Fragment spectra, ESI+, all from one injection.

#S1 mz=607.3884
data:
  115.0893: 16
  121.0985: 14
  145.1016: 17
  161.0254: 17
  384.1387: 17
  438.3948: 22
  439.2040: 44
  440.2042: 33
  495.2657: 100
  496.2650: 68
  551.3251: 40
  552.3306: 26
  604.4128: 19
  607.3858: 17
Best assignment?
Mass differences fit C4H8 to 551.3251. Small ions: 145.1016 C11H13+. Formula: undetermined. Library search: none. RT = 10.3 min

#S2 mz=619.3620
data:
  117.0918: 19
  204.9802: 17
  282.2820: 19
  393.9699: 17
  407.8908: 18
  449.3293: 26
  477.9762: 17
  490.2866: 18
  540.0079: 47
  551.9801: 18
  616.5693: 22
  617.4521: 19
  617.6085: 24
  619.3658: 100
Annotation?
Small ions: 117.0918 C6H13O2+. Formula: undetermined. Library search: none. RT = 13.0 min

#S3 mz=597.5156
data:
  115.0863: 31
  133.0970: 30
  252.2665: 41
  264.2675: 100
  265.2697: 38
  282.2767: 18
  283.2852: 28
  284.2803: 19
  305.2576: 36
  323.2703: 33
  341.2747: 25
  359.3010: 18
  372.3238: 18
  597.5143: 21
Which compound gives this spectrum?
Small ions: 115.0863 C5H11N2O+. Formula: undetermined. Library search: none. RT = 10.9 min

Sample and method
Species named by the depositors: Homo sapiens
MS platform: maXis
Preparation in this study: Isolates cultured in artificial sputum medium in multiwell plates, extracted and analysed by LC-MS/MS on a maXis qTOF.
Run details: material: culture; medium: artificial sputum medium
Study: CF Strains ASM Media
